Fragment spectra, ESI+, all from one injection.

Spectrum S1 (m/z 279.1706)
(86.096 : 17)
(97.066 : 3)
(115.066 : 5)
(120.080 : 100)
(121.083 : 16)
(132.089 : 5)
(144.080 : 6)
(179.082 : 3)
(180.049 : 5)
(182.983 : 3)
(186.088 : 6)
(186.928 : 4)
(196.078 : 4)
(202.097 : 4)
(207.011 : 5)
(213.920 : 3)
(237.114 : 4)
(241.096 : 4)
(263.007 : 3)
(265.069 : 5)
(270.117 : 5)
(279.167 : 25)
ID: Tentatively H-Ile-Phe, CCC(C)C(N)C(=O)NC(Cc1ccccc1)C(=O)O or a related isomer (C15H22N2O3, [M+H]+). Class: Carboxylic acids and derivatives. A better scan would help confirm this. Eluted at 2.5 min.
Candidates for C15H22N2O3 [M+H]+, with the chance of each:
- H-Ile-Phe, CCC(C)C(N)C(=O)NC(Cc1ccccc1)C(=O)O, p=0.26
- H-Leu-Phe-OH, CC(C)CC(N)C(=O)NC(Cc1ccccc1)C(=O)O, p=0.16
- not listed, p=0.58
Assigned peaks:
- 279.167 C15H23N2O3+ precursor
- 144.080 C10H10N+
- 120.080 C8H10N+
- 86.096 C5H12N+

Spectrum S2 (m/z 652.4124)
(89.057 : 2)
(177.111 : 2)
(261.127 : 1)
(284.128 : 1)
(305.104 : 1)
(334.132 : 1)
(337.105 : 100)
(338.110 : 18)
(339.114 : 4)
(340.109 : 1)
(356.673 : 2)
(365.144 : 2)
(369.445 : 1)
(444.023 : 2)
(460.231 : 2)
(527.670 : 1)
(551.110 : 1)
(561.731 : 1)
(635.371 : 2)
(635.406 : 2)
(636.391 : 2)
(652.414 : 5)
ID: Ion formula probably C28H62NO15+. A better scan would help confirm this. Eluted at 2.7 min.

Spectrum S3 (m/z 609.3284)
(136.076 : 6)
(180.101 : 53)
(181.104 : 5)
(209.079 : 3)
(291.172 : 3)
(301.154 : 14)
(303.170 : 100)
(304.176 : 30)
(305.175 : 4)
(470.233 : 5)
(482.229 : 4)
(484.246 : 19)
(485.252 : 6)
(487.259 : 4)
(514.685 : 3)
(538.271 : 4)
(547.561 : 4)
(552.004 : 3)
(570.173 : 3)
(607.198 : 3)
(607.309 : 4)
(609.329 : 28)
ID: C33H45N4O7+; most likely C33H44N4O7 as [M+H]+. No structure assigned. Class: Tetrapyrroles and derivatives. A better scan would help confirm this. Eluted at 3.2 min.
Candidates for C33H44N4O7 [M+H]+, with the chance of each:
- CCC1=C(C)C(Cc2[nH]c(Cc3[nH]c(CC4NC(=O)C(C)=C4CCO)c(C)c3CCC(=O)O)c(CCC(=O)O)c2C)NC1=O, p=0.22
- CC=C1C(=O)NC(Cc2[nH]c(Cc3[nH]c(=CC4NC(=O)C(C)C4CC)c(=CO)c3CCC(=O)O)c(CCC(=O)O)c2C)C1C, p=0.03
- CCC1C(=O)NC(Cc2[nH]c(Cc3[nH]c(C=C4NC(=O)C(C)C4CC)c(C)c3CCC(=O)O)c(CCC(=O)O)c2C)C1=CO, p=0.03
- not listed, p=0.72
Assigned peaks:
- 609.329 C33H45N4O7+ precursor
- 538.271 C33H36N3O4+
- 487.259 C30H35N2O4+
- 470.233 C30H32NO4+
- 301.154 C17H21N2O3+
- 180.101 C10H14NO2+
- 136.076 C8H10NO+

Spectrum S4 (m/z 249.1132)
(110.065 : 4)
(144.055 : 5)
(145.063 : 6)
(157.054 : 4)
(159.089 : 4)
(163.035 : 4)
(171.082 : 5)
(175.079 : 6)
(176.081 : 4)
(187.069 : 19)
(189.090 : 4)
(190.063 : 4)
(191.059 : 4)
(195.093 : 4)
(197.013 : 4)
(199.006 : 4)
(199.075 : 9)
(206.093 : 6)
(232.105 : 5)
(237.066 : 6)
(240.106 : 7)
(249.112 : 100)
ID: Composition C14H17O4+; not identified further. A better scan would help confirm this. Eluted at 2.6 min.

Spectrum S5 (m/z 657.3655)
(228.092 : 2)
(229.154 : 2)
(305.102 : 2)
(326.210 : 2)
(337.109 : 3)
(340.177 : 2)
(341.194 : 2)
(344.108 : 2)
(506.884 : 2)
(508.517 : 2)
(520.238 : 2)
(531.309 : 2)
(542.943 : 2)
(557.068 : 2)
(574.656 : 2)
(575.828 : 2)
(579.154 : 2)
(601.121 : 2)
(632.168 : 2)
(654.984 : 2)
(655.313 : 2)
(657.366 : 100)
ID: Ion formula probably C28H58NaO15+. Another ion of the same compound would help confirm this. Eluted at 2.7 min.

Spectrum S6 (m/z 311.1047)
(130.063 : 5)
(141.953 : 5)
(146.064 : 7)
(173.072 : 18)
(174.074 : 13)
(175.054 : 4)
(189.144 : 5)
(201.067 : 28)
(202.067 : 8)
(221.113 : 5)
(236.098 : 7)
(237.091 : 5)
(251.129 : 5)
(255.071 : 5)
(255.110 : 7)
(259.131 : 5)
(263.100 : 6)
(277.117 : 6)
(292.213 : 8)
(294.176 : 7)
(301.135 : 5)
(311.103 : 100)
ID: Mass differences fit H2S to 277.117, CH4S to 263.100. Candidate ion formulas, none certain: C14H19N2O4S+ (61% of fragment height). Eluted at 2.7 min.

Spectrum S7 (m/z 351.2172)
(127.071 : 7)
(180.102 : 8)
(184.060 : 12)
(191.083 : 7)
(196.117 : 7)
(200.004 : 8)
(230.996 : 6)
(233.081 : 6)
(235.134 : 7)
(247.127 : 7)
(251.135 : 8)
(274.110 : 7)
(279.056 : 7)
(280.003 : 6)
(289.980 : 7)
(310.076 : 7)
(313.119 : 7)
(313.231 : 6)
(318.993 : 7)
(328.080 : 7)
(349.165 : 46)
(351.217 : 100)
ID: Ion formula probably C18H32NaO5+. A better scan would help confirm this. Eluted at 3.2 min.

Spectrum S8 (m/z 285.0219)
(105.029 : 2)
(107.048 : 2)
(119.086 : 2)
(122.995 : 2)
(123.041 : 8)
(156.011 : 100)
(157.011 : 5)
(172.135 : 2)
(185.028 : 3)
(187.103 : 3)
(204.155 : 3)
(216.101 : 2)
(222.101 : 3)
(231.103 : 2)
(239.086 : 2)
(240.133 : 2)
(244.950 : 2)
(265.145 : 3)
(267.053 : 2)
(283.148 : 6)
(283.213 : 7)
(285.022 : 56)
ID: Tentatively Sulfaclozine, Nc1ccc(S(=O)(=O)Nc2cncc(Cl)n2)cc1 (C10H9ClN4O2S, [M+H]+). Class: Benzene and substituted derivatives. Eluted at 2.6 min.
Candidates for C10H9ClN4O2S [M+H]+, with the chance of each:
- Sulfaclozine, Nc1ccc(S(=O)(=O)Nc2cncc(Cl)n2)cc1, p=0.58
- Sulfachloropyridazine, Nc1ccc(S(=O)(=O)Nc2ccc(Cl)nn2)cc1, p=0.27
- not listed, p=0.15
Assigned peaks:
- 285.022 C10H10ClN4O2S+ precursor
- 156.011 C6H6NO2S+

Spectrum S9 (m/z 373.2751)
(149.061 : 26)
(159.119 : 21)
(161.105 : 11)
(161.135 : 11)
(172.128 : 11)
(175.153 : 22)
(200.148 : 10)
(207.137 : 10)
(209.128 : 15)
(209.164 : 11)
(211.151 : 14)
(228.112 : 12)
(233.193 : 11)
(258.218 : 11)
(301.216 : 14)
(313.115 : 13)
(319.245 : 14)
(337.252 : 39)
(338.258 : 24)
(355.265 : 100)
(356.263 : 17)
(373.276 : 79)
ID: Ion formula probably C24H37O3+. Eluted at 3.1 min.

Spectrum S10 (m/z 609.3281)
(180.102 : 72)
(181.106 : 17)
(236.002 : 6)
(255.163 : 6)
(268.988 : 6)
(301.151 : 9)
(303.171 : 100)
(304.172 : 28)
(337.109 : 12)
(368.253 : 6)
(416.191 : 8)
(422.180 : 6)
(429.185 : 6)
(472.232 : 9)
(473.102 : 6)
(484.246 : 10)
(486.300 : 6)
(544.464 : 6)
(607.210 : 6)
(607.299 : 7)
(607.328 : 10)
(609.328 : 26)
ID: C33H45N4O7+; most likely C33H44N4O7 as [M+H]+. No structure assigned. Class: Tetrapyrroles and derivatives. A better scan would help confirm this. Eluted at 3.2 min.
Candidates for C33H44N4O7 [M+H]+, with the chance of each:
- CCC1=C(C)C(Cc2[nH]c(Cc3[nH]c(CC4NC(=O)C(C)=C4CCO)c(C)c3CCC(=O)O)c(CCC(=O)O)c2C)NC1=O, p=0.22
- CC=C1C(=O)NC(Cc2[nH]c(Cc3[nH]c(=CC4NC(=O)C(C)C4CC)c(=CO)c3CCC(=O)O)c(CCC(=O)O)c2C)C1C, p=0.03
- CCC1C(=O)NC(Cc2[nH]c(Cc3[nH]c(C=C4NC(=O)C(C)C4CC)c(C)c3CCC(=O)O)c(CCC(=O)O)c2C)C1=CO, p=0.03
- not listed, p=0.72
Assigned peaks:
- 609.328 C33H45N4O7+ precursor
- 486.300 C32H40NO3+
- 472.232 C26H34NO7+
- 429.185 C24H29O7+
- 337.109 C14H17N4O6+
- 255.163 C8H23N4O5+
- 180.102 C10H14NO2+

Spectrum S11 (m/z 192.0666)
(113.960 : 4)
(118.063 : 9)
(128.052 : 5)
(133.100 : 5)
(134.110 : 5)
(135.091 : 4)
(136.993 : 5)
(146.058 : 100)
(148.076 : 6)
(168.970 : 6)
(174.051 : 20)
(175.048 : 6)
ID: Likely (2-oxo-2,3-dihydro-1H-indol-3-yl)acetic acid, O=C(O)CC1C(O)=Nc2ccccc21 (C10H9NO3, [M+H]+). Class: Indoles and derivatives. A better scan would help confirm this. Eluted at 2.4 min.
Candidates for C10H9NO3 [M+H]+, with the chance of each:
- (2-oxo-2,3-dihydro-1H-indol-3-yl)acetic acid, O=C(O)CC1C(O)=Nc2ccccc21, p=0.73
- 4-hydroxy-1,2-dihydroquinoline-2-carboxylic acid, O=C(O)C1C=C(O)c2ccccc2N1, p=0.03
- not listed, p=0.24
Assigned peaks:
- 148.076 C9H10NO+
- 146.058 C9H8NO+

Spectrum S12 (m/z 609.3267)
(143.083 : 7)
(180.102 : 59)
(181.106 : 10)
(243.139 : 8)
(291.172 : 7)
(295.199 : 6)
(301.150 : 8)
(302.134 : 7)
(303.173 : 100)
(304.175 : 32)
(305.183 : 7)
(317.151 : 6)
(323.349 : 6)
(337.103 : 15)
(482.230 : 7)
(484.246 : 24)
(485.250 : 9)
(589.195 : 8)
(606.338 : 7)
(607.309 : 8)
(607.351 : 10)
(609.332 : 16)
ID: C33H45N4O7+; most likely C33H44N4O7 as [M+H]+. No structure assigned. Class: Tetrapyrroles and derivatives. A better scan would help confirm this. Eluted at 3.2 min.
Candidates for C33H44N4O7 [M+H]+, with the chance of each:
- CCC1=C(C)C(Cc2[nH]c(Cc3[nH]c(CC4NC(=O)C(C)=C4CCO)c(C)c3CCC(=O)O)c(CCC(=O)O)c2C)NC1=O, p=0.22
- CC=C1C(=O)NC(Cc2[nH]c(Cc3[nH]c(=CC4NC(=O)C(C)C4CC)c(=CO)c3CCC(=O)O)c(CCC(=O)O)c2C)C1C, p=0.03
- CCC1C(=O)NC(Cc2[nH]c(Cc3[nH]c(C=C4NC(=O)C(C)C4CC)c(C)c3CCC(=O)O)c(CCC(=O)O)c2C)C1=CO, p=0.03
- not listed, p=0.72
Assigned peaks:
- 609.332 C33H45N4O7+ precursor
- 303.173 C22H23O+
- 302.134 C12H20N3O6+
- 301.150 C12H21N4O5+
- 243.139 C16H19O2+
- 180.102 C10H14NO2+
- 143.083 C6H11N2O2+

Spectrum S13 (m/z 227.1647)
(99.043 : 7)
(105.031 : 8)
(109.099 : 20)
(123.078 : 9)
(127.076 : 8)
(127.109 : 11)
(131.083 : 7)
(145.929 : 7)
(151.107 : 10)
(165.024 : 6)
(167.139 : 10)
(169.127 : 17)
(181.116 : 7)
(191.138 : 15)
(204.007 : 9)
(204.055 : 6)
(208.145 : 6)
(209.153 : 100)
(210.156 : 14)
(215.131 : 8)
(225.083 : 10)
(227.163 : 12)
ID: C13H23O3+; most likely C13H22O3 as [M+H]+. No structure assigned. Eluted at 2.7 min.
Assigned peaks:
- 227.163 C13H23O3+ precursor
- 209.153 C13H21O2+
- 127.076 C7H11O2+
- 123.078 C8H11O+
- 99.043 C5H7O2+

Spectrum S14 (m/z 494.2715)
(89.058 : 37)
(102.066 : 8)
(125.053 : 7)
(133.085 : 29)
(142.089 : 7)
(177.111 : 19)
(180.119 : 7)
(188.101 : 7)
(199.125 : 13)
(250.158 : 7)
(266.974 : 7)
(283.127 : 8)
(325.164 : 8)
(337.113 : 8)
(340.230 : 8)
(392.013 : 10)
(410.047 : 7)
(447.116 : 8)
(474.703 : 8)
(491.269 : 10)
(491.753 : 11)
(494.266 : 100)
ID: Small ions: 89.058 C4H9O2+. Often a marker: 89.058 (polyethylene glycol unit); isomers are possible. Eluted at 2.9 min.

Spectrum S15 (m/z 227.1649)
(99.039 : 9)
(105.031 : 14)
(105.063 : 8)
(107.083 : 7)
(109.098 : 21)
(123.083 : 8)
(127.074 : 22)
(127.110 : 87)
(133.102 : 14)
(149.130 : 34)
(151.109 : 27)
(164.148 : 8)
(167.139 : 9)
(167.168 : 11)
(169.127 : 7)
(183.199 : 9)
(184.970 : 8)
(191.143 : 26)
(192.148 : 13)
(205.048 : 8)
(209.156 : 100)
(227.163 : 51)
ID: C13H23O3+; most likely C13H22O3 as [M+H]+. No structure assigned. Eluted at 2.7 min.

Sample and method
Organism or sample type: Homo sapiens
MS platform: maXis
Study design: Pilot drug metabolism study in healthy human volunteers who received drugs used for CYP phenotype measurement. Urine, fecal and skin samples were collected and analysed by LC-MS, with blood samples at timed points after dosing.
Sample: clinical group: healthy; material: feces
Dataset: DrugMetabolism
Accession: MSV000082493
